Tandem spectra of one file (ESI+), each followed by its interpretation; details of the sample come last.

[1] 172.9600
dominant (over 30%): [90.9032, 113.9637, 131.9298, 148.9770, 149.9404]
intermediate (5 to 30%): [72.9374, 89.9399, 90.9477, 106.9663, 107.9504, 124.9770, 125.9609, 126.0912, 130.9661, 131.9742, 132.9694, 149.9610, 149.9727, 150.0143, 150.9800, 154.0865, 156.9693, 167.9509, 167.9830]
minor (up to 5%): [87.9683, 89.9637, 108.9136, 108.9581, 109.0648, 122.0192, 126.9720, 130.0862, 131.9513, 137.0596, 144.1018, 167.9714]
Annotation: Reads as inorganic or metal-containing ion. Estimated probability 0.80. Retention 12.5 min.

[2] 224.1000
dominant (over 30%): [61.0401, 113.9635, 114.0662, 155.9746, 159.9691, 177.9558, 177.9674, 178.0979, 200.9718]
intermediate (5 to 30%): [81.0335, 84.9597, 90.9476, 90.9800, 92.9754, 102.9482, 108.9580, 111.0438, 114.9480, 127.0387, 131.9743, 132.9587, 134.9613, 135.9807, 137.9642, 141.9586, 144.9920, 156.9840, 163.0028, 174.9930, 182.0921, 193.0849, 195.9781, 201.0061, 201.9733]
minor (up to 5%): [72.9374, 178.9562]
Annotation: By mass alone: 127.0387 C6H7O3+, 114.0662 C4H8N3O+, 111.0438 C6H7O2+, 81.0335 C5H5O+. Retention 12.5 min.

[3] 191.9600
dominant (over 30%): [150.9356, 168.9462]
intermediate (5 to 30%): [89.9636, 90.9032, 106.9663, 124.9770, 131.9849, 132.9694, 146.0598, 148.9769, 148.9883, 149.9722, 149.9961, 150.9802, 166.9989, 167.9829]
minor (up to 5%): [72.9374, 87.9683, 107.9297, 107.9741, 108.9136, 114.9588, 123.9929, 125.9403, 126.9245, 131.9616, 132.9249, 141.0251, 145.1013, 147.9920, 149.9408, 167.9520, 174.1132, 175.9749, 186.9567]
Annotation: Reads as inorganic or metal-containing ion. Estimated probability 0.80. Retention 12.5 min.

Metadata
Species: Homo sapiens
MS platform: Q Exactive
Preparation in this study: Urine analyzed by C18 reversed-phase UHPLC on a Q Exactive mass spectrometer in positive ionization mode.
Method: C18 RP-UHPLC positive mode, Q Exactive
Material: urine
Clinical group: type 1 diabetes
Dataset: SEED Grants - - Urine
Tags: GNPS, Urine, SEED Grants, Metabolomics
MassIVE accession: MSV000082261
